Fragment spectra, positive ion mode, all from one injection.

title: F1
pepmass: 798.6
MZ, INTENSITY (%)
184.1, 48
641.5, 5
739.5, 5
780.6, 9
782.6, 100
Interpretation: Ion formula probably C44H81NO9P+. Elutes at 111 s.

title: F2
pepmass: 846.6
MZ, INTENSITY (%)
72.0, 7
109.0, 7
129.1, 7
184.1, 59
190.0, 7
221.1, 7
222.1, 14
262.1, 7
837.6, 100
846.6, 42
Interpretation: Ion formula probably C49H85NO8P+. Elutes at 111 s.

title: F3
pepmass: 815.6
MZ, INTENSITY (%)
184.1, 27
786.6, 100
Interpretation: Ion formula probably C44H84N2O9P+. Elutes at 115 s.

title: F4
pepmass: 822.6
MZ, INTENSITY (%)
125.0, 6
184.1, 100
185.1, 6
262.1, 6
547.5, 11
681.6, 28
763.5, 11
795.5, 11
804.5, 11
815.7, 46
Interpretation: Ion formula probably C47H85NO8P+. A better scan would help confirm this. Elutes at 115 s.

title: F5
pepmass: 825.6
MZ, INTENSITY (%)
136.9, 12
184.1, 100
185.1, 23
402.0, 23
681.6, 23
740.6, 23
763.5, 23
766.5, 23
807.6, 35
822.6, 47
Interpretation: Ion formula probably C42H86N2O11P+. This ion alone may not settle the call. Elutes at 115 s.

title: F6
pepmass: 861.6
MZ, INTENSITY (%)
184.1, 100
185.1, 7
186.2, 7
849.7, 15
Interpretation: Ion formula probably C48H82N2O9P+. Elutes at 115 s.

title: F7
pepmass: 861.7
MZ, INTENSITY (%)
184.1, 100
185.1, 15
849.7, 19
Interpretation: Tentatively the lipid PC 40:1 (C48H94NO8P, [M+NH4]+). (p = 0.57). Elutes at 120 s.

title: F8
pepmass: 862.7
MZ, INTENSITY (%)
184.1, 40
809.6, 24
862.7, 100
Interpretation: Ion formula probably C51H93NO7P+. Elutes at 120 s.

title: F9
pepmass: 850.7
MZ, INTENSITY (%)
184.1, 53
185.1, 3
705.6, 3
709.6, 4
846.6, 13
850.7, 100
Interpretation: Ion formula probably C50H93NO7P+. Elutes at 124 s.

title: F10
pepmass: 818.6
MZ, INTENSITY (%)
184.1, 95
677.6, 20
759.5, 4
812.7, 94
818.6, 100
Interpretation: Ion formula probably C48H85NO7P+. A better scan would help confirm this. Elutes at 124 s.

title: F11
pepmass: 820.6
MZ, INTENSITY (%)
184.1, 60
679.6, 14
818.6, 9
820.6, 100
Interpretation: Ion formula probably C48H87NO7P+. Elutes at 124 s.

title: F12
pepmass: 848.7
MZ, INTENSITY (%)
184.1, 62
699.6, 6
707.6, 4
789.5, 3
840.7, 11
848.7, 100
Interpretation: Ion formula probably C50H91NO7P+. Elutes at 124 s.

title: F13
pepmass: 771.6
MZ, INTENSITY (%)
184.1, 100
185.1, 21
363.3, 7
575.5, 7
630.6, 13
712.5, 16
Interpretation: Ion formula probably C44H88N2O6P+. Elutes at 125 s.

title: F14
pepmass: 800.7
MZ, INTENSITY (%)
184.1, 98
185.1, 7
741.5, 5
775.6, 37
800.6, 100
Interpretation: Ion formula probably C46H91NO7P+. A better scan would help confirm this. Elutes at 125 s.

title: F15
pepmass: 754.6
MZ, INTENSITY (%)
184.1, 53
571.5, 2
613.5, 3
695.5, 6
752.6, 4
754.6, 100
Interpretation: Ion formula probably C43H81NO7P+. The call may need more than this one scan. Elutes at 128 s.

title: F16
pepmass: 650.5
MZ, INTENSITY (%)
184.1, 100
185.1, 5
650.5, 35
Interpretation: Ion formula probably C34H69NO8P+. The call may need more than this one scan. (p = 0.70). Elutes at 143 s.

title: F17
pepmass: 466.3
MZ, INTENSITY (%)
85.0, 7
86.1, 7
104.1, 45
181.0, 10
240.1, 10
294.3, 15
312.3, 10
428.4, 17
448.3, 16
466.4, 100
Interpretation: Ion formula probably C27H48NO5+. The call may need more than this one scan. Elutes at 152 s.

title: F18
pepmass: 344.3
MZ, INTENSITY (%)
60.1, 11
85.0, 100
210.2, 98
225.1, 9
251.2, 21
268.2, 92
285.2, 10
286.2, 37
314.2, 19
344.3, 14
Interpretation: Ion formula probably C23H38NO+. The call may need more than this one scan. Elutes at 156 s.

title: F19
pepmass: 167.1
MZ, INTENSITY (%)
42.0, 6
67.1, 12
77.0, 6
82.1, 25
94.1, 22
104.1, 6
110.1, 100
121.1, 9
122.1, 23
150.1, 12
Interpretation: Ion formula probably C7H11N4O+. The call may need more than this one scan. Elutes at 180 s.

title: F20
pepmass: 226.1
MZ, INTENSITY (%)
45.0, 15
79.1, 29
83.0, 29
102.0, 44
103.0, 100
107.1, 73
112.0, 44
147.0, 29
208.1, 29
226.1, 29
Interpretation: Ion formula probably C11H16NO2S+. Elutes at 214 s.

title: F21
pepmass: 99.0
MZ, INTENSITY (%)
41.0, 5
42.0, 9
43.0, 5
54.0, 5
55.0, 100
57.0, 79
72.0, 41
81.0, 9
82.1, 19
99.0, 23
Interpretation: Likely inorganic or metal-containing ion. (p = 0.80). Elutes at 231 s.

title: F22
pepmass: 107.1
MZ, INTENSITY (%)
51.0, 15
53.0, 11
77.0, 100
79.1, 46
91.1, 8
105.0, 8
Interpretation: Ion formula probably C4H11OS+. (p = 0.66). Elutes at 235 s.

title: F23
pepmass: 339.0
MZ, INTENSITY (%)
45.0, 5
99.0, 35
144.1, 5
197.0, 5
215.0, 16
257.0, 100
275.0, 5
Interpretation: Likely inorganic or metal-containing ion. (p = 0.80). Elutes at 273 s.

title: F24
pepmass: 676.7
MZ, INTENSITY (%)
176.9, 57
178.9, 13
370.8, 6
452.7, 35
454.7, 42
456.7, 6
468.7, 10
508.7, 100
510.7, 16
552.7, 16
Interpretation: Likely inorganic or metal-containing ion. A better scan would help confirm this. (p = 0.78). Elutes at 306 s.

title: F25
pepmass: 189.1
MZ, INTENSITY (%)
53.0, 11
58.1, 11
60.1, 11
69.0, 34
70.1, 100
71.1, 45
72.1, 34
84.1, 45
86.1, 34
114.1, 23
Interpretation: Ion C8H17N2O3+, likely [M+H]+ of C8H16N2O3; structure open. Elutes at 318 s.

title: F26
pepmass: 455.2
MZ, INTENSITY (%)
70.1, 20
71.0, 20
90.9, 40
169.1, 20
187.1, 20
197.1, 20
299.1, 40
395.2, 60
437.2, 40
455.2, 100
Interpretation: Ion formula probably C25H31N2O6+. Elutes at 318 s.

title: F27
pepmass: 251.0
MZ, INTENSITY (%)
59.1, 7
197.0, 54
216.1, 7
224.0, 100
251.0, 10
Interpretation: Likely inorganic or metal-containing ion. A better scan would help confirm this. (p = 0.78). Elutes at 321 s.

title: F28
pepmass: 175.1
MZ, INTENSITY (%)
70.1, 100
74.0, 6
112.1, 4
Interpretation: [M+H]+ of C6H14N4O2, probably Arginine, NC(N)=NCCCC(N)C(=O)O. (p = 0.81). Elutes at 346 s.
Possible structures for C6H14N4O2 [M+H]+ (probability): Arginine, NC(N)=NCCCC(N)C(=O)O (0.81); something else (0.19)

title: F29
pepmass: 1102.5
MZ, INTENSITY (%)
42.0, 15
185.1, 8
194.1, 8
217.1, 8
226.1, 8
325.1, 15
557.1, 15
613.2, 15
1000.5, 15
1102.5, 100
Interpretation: Ion formula probably C52H80NO24+. The spectrum may be mixed. Elutes at 475 s.

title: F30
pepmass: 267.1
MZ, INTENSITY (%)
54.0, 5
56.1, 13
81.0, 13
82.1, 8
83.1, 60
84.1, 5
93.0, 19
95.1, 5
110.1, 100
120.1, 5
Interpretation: Ion formula probably C12H19N4O3+. Elutes at 501 s.

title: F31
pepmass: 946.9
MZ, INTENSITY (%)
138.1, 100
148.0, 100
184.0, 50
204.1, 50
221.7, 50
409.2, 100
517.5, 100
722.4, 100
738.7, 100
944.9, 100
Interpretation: Ion formula probably C60H116NO6+. The spectrum may be mixed. Elutes at 502 s.

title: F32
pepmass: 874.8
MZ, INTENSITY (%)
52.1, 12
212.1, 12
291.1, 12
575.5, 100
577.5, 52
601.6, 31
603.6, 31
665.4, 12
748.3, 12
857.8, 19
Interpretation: Ion formula probably C56H108NO5+. (p = 0.53). Elutes at 588 s.

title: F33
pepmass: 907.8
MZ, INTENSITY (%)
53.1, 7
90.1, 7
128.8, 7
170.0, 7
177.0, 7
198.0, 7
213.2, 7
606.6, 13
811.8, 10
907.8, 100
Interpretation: Ion formula probably C58H108NaO5+. This ion alone may not settle the call. Elutes at 591 s.

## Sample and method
MS platform: ABI Sciex 6600 TripleTOF
This injection: run type: pooled QC; treatment: quality control; material: Breast cancer cells; sample source: MCF-7 cell; chromatography: Reversed phase; ACQUITY UPLC BEH Amide (100 x 2.1mm,1.7um)
Study: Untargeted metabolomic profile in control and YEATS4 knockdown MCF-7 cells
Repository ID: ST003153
